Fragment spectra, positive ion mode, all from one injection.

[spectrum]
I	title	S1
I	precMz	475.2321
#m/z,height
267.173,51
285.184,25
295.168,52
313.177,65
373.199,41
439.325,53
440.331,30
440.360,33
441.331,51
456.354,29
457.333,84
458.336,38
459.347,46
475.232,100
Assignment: Precursor loses C6H10O5 to 313.177, C6H12O6 to 295.168. Best ion formula, uncertain: C26H35O8+. Class: Prenol lipids. Confidence 0.57. RT 476 s.

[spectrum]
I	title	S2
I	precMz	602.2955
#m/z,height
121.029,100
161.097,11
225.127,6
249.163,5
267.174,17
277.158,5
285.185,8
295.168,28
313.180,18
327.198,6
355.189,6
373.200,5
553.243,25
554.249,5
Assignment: Ranked ion formulas (unconfirmed): C32H44NO10+ (97% of fragment height). RT 477 s.

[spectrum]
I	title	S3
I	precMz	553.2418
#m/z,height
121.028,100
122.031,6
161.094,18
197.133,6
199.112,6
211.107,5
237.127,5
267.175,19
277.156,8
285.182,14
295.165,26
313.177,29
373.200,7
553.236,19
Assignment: Best ion formula, uncertain: C29H38NaO9+. This ion alone may not settle the call. Confidence 0.65. RT 478 s.

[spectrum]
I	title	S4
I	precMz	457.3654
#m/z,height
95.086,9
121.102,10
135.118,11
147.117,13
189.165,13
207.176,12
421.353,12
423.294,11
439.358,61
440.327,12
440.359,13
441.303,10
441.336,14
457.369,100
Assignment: Precursor loses H2O to 439.358. Ion C30H49O3+, likely [M+H]+ of C30H48O3; structure open. Confidence 0.87. RT 489 s.

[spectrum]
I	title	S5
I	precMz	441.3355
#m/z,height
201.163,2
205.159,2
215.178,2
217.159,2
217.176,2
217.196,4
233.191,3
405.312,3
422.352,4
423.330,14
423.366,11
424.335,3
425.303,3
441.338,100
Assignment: Precursor loses 2 H2O to 405.312. Best ion formula, uncertain: C29H45O3+. Confidence 0.72. RT 495 s.

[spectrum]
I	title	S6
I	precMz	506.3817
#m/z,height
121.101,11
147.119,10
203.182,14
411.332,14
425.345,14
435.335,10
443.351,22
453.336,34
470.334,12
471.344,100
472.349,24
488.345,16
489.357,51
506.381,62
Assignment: Precursor loses NH3 to 489.357, H2O + NH3 to 471.344. Best ion formula, uncertain: C30H52NO5+. Confidence 0.85. RT 495 s.

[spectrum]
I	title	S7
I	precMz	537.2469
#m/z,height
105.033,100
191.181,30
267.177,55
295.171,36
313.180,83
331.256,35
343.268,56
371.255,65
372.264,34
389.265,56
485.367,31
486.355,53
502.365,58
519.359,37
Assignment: The ion is C31H37O8+. A better scan would help confirm this. RT 499 s.

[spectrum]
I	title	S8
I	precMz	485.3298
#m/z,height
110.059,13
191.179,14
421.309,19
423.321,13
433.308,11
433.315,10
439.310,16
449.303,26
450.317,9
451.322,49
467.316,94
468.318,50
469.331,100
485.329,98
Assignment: Precursor loses H2O to 467.316. The ion is C30H45O5+. Confidence 0.92. RT 502 s.

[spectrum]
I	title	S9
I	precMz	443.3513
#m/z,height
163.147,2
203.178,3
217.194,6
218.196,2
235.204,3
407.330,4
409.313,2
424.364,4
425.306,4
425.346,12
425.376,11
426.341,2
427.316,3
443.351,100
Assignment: Precursor loses 2 H2O to 407.330. Best ion formula, uncertain: C29H47O3+. Confidence 0.81. RT 510 s.

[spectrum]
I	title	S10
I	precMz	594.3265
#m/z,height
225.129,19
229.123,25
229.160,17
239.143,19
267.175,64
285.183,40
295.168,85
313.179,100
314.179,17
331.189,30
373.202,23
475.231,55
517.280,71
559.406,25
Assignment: Ranked ion formulas (unconfirmed): C31H48NO10+ (95% of fragment height). RT 511 s.

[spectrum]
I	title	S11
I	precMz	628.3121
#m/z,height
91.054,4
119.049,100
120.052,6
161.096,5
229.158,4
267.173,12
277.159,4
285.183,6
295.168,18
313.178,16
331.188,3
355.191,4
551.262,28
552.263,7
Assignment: Tentatively CC(=O)OC1C(C)=CC23OC2(CC(C)C3OC(=O)Cc2ccccc2)C(=O)C(C)C(OC(C)=O)C2C(C1OC(C)=O)C2(C)C or a related isomer (C34H42O10, [M+NH4]+). Class: Prenol lipids. Confidence 0.51. RT 511 s.

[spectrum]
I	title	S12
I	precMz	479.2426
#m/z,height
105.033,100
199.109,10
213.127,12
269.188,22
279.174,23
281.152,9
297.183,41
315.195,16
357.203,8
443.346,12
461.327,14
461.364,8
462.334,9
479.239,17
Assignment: Best ion formula, uncertain: C29H35O6+. Class: Prenol lipids. Confidence 0.90. RT 515 s.
Ranked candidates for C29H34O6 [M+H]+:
  CC(=O)OC1C(C)=CC23C(=O)C(C=C(C)C(OC(=O)c4ccccc4)C12O)C1C(CC3C)C1(C)C (19%)
  CC(=O)OC1C(C)=CC2C(=O)C3(C=C(C)C(OC(=O)c4ccccc4)C13O)C(C)CC1C2C1(C)C (5%)
  not listed (76%)

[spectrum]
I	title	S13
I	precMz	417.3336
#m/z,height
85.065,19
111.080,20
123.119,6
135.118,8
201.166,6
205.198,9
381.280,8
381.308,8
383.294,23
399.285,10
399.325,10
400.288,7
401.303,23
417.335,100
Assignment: Precursor loses H2O to 399.325, 2 H2O to 381.308. Best ion formula, uncertain: C27H45O3+. Confidence 0.85. RT 519 s.
Ranked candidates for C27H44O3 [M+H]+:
  Calcitriol, C=C1C(=CC=C2CCCC3(C)C2CCC3C(C)CCCC(C)(C)O)CC(O)CC1O (30%)
  Secalciferol, C=C1CCC(O)CC1=CC=C1CCCC2(C)C1CCC2C(C)CCC(O)C(C)(C)O (11%)
  Tacalcitol, C=C1C(=CC=C2CCCC3(C)C2CCC3C(C)CCC(O)C(C)C)CC(O)CC1O (3%)
  not listed (56%)

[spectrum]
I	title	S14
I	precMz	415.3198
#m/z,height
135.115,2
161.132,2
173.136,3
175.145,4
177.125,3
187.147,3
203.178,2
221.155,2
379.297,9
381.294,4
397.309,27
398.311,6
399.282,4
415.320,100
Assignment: Precursor loses H2O to 397.309, 2 H2O to 379.297. Ion C27H43O3+, likely [M+H]+ of C27H42O3; structure open. Confidence 0.82. RT 525 s.

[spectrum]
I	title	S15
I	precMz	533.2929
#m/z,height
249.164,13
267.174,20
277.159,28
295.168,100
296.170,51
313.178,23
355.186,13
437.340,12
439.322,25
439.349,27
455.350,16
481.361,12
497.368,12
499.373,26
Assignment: No annotation. RT 528 s.

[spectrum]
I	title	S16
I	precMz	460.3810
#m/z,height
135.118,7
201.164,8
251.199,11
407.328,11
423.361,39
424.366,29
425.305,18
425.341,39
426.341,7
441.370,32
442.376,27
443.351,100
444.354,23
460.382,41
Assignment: Precursor loses NH3 to 443.351, H2O + NH3 to 425.341. The ion is C29H50NO3+. A better scan would help confirm this. RT 530 s.

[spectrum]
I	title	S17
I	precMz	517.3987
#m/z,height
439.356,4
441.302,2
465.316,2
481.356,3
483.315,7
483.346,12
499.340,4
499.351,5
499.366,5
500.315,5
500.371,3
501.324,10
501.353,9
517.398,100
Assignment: Precursor loses NH3 to 500.371. RT 533 s.

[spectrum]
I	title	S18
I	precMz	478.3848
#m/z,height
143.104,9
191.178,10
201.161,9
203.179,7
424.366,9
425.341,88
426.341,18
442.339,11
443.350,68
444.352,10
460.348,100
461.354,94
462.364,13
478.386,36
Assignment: Precursor loses NH3 to 461.354, H2O + NH3 to 443.350. Ion C29H52NO4+, likely [M+NH4]+ of C29H48O4; structure open. RT 535 s.

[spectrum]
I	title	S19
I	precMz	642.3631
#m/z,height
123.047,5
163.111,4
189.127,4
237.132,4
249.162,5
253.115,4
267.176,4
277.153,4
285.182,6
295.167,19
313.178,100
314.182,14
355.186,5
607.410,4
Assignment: Best ion formula, uncertain: C36H52NO9+. This ion alone may not settle the call. Confidence 0.79. RT 536 s.

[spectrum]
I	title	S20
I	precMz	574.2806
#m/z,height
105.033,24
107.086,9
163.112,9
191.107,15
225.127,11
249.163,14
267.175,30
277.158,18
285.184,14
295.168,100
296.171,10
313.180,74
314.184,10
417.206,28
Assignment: Tentatively Ingenol 3,20-dibenzoate, CC1=CC23C(=O)C(C=C(COC(=O)c4ccccc4)C(O)C2(O)C1OC(=O)c1ccccc1)C1C(CC3C)C1(C)C or a related isomer (C34H36O7, [M+NH4]+). Class: Prenol lipids. Confidence 0.50. RT 538 s.
Ranked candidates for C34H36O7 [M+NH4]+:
  Ingenol 3,20-dibenzoate, CC1=CC23C(=O)C(C=C(COC(=O)c4ccccc4)C(O)C2(O)C1OC(=O)c1ccccc1)C1C(CC3C)C1(C)C (11%)
  not listed (89%)

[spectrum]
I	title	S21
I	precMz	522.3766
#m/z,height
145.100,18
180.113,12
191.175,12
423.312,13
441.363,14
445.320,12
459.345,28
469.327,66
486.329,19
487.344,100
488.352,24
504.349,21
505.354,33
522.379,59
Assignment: Best ion formula, uncertain: C30H52NO6+. Confidence 0.54. RT 541 s.

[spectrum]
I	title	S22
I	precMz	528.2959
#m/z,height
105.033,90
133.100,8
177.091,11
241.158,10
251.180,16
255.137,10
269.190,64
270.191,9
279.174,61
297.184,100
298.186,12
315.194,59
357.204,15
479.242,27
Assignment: Best ion formula, uncertain: C30H42NO7+. Confidence 0.54. RT 545 s.
Ranked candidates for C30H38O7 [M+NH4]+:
  C=C1C(=O)C23C(O)CC4C(C)(C)CCCC4(COC(C)=O)C2C(O)CC1C3OC(=O)c1ccc(C)cc1 (13%)
  C=C1C(=O)C23C(O)CC4C(C)(C)CCCC4(COC(C)=O)C2C(O)CC1C3OC(=O)c1cccc(C)c1 (8%)
  C=C1C(=O)C23C(O)CC4C(C)(C)CCCC4(COC(C)=O)C2C(O)CC1C3OC(=O)c1ccccc1C (6%)
  not listed (73%)

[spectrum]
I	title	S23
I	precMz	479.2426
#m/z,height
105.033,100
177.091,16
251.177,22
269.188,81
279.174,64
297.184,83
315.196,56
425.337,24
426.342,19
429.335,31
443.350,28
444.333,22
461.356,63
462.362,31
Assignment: Ion C29H35O6+, likely [M+H]+ of C29H34O6; structure open. Class: Prenol lipids. Confidence 0.80. RT 545 s.
Ranked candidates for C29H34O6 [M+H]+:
  CC(=O)OC1C(C)=CC23C(=O)C(C=C(C)C(OC(=O)c4ccccc4)C12O)C1C(CC3C)C1(C)C (32%)
  CC(=O)OC1C(C)=CC2C(=O)C3(C=C(C)C(OC(=O)c4ccccc4)C13O)C(C)CC1C2C1(C)C (5%)
  not listed (63%)

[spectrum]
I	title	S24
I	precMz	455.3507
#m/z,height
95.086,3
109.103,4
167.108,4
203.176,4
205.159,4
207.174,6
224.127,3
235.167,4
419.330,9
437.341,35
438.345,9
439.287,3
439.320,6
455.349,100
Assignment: Precursor loses H2O to 437.341, 2 H2O to 419.330. Ion C30H47O3+, likely [M+H]+ of C30H46O3; structure open. Confidence 0.77. RT 548 s.

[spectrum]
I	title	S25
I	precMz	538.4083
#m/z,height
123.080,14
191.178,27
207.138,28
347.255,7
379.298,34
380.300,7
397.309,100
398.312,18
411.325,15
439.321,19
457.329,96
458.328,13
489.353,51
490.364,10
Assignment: Best ion formula, uncertain: C31H56NO6+. Confidence 0.51. RT 552 s.

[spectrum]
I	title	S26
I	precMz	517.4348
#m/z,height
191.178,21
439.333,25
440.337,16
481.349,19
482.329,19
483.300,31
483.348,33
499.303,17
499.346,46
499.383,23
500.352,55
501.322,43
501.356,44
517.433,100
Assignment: The ion is C32H57N2O3+. This ion alone may not settle the call. Some main peaks are unassigned, so the spectrum may be mixed. RT 553 s.

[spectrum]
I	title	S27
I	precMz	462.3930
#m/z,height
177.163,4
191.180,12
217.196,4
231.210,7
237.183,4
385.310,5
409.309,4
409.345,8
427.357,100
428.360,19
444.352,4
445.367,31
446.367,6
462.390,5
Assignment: Precursor loses NH3 to 445.367, H2O + NH3 to 427.357. Best ion formula, uncertain: C29H52NO3+. A better scan would help confirm this. Confidence 0.82. RT 553 s.

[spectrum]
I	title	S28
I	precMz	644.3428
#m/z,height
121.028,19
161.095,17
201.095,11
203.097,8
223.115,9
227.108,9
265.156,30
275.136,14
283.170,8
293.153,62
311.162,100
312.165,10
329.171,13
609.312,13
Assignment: Ion C35H50NO10+, likely [M+NH4]+ of C35H46O10; structure open. A better scan would help confirm this. Confidence 0.71. RT 554 s.

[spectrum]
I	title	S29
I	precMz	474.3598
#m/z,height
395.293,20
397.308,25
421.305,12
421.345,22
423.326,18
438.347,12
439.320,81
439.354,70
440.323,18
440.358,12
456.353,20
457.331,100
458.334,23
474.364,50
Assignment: Precursor loses NH3 to 457.331, H2O + NH3 to 439.320. Best ion formula, uncertain: C29H48NO4+. Confidence 0.78. RT 554 s.

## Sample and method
Source given for the study: eudicotyledons
Acquired on: Maxis II q-TOF
Preparation in this study: Plant extracts analysed on a Maxis II q-TOF with MS2 acquisition; solvent blanks and pooled QC injections interspersed.
Data set: Various plant parts
